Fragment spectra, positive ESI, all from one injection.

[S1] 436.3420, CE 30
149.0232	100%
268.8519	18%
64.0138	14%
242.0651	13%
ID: Best ion formula, uncertain: C26H46NO4+. Likely class: Benzene and substituted derivatives. Retention time: 457 s.
Peak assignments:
- 149.0232 = C8H5O3+

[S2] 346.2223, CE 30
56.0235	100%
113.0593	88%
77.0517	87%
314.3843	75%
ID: Best ion formula, uncertain: C17H32NO6+. This scan alone may not settle the call. Some main peaks are unassigned, so the spectrum may be mixed. Retention time: 457 s.

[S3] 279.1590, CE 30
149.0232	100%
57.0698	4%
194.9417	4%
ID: Tentatively Diisobutyl phthalate, CC(C)COC(=O)c1ccccc1C(=O)OCC(C)C or a related isomer (C16H22O4, [M+H]+). Likely class: Benzene and substituted derivatives. Retention time: 458 s.
Peak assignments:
- 57.0698 = C4H9+
- 149.0232 = C8H5O3+
Chance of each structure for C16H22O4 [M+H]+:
- Dibutyl phthalate, CCCCOC(=O)c1ccccc1C(=O)OCCCC 30%
- Diisobutyl phthalate, CC(C)COC(=O)c1ccccc1C(=O)OCC(C)C 15%
- Octyl hydrogen phthalate, CCCCCCCCOC(=O)c1ccccc1C(=O)O 3%
- none of these 52%

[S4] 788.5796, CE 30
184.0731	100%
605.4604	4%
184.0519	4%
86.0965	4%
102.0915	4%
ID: A weak lead: PS O-37:2, C43H82NO9P, [M+H]+. Retention time: 458 s.
Peak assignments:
- 184.0731 = C5H15NO4P+

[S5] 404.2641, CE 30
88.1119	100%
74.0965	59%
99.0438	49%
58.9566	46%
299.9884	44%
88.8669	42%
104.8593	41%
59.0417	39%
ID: Best ion formula, uncertain: C20H38NO7+. This scan alone may not settle the call. Some main peaks are unassigned, so the spectrum may be mixed. Retention time: 458 s.

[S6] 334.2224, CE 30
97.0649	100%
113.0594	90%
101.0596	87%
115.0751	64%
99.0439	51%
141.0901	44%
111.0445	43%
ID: Best ion formula, uncertain: C16H32NO6+. The spectrum may be mixed. Retention time: 458 s.
Peak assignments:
- 97.0649 = C6H9O+
- 99.0439 = C5H7O2+
- 101.0596 = C5H9O2+
- 111.0445 = C6H7O2+
- 113.0594 = C6H9O2+
- 115.0751 = C6H11O2+
- 141.0901 = C8H13O2+

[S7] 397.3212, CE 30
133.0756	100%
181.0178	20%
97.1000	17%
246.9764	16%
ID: Best ion formula, uncertain: C26H41N2O+. The spectrum may be mixed. Retention time: 458 s.
Peak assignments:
- 97.1000 = C7H13+
- 133.0756 = C8H9N2+

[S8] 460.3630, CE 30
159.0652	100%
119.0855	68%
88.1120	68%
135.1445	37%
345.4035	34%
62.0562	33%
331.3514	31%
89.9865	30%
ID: Composition C25H50NO6+; not identified further. This scan alone may not settle the call. The spectrum may be mixed. Retention time: 458 s.
Peak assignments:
- 119.0855 = C9H11+
- 159.0652 = C7H11O4+

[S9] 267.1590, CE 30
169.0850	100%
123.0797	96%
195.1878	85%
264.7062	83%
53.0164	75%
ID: Best ion formula, uncertain: C15H23O4+. Some main peaks are unassigned, so the spectrum may be mixed. Retention time: 458 s.

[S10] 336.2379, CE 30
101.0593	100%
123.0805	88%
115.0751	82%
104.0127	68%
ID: Best ion formula, uncertain: C16H34NO6+. The spectrum may be mixed. Retention time: 458 s.
Peak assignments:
- 101.0593 = C5H9O2+
- 115.0751 = C6H11O2+
- 123.0805 = C8H11O+

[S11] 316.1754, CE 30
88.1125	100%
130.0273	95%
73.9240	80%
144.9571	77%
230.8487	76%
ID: Best ion formula, uncertain: C15H26NO6+. This scan alone may not settle the call. The spectrum may be mixed. Retention time: 458 s.

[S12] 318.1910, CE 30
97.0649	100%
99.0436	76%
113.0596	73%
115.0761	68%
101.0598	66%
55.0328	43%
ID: C15H28NO6+; most likely C15H24O6 as [M+NH4]+. No structure assigned. Retention time: 459 s.
Peak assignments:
- 97.0649 = C6H9O+
- 99.0436 = C5H7O2+
- 101.0598 = C5H9O2+
- 113.0596 = C6H9O2+
- 115.0761 = C6H11O2+

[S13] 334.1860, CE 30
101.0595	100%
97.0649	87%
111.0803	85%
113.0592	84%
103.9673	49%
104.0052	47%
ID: Best ion formula, uncertain: C15H28NO7+. This scan alone may not settle the call. Retention time: 459 s.
Peak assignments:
- 97.0649 = C6H9O+
- 101.0595 = C5H9O2+
- 111.0803 = C7H11O+
- 113.0592 = C6H9O2+

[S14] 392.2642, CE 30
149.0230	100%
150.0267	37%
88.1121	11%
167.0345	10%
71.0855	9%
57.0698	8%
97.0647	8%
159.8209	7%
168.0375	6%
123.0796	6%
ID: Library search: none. No confident formula. By mass alone: 97.0647 C6H9O+, 88.1121 C5H14N+, 71.0855 C5H11+, 57.0698 C4H9+. The spectrum may be mixed. Retention time: 459 s.

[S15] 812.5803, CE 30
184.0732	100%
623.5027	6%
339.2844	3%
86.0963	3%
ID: Best ion formula, uncertain: C45H83NO9P+. Retention time: 459 s.
Peak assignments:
- 184.0732 = C5H15NO4P+

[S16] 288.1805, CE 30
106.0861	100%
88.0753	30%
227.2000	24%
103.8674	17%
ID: Best ion formula, uncertain: C14H26NO5+. This scan alone may not settle the call. The spectrum may be mixed. Retention time: 459 s.
Peak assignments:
- 88.0753 = C4H10NO+
- 106.0861 = C4H12NO2+

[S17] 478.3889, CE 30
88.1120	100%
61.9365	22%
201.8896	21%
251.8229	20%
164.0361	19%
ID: Best ion formula, uncertain: C29H52NO4+. Likely class: Steroids and steroid derivatives. The spectrum may be mixed. Retention time: 460 s.
Peak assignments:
- 88.1120 = C5H14N+

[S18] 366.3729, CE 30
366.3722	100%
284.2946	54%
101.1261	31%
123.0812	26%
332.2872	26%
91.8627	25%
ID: Best ion formula, uncertain: C24H48NO+. The spectrum may be mixed. Retention time: 460 s.

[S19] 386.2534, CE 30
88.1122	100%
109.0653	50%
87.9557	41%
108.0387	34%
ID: Composition C20H36NO6+; not identified further. This scan alone may not settle the call. Retention time: 460 s.
Peak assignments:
- 109.0653 = C7H9O+

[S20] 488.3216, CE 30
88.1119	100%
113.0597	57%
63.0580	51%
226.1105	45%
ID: Best ion formula, uncertain: C25H46NO8+. The spectrum may be mixed. Retention time: 460 s.
Peak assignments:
- 88.1119 = C5H14N+
- 113.0597 = C6H9O2+

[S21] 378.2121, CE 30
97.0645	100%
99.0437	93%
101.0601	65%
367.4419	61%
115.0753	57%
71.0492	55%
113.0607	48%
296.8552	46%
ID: Best ion formula, uncertain: C17H32NO8+. Retention time: 460 s.
Peak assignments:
- 71.0492 = C4H7O+
- 97.0645 = C6H9O+
- 99.0437 = C5H7O2+
- 101.0601 = C5H9O2+
- 115.0753 = C6H11O2+

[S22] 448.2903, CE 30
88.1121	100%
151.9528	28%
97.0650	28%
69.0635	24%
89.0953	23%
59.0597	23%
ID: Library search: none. Ranked ion formulas (unconfirmed): C22H42NO8+, score 0.29. By mass alone: 97.0650 C6H9O+, 88.1121 C5H14N+. Retention time: 461 s.

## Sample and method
Sample origin: Caenorhabditis elegans
MS platform: Thermo Orbitrap ID-X Tribrid
Study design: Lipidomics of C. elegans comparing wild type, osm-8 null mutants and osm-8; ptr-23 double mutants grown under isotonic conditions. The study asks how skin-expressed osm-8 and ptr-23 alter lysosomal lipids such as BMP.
Sample metadata: genotype: osm-8(dr170) mutant; medium: NGM plates with OP50, 51 mM NaCl; time: day 1 adult; material: whole worms (day 1 adults); method: positive mode lipidomics, C18
Study: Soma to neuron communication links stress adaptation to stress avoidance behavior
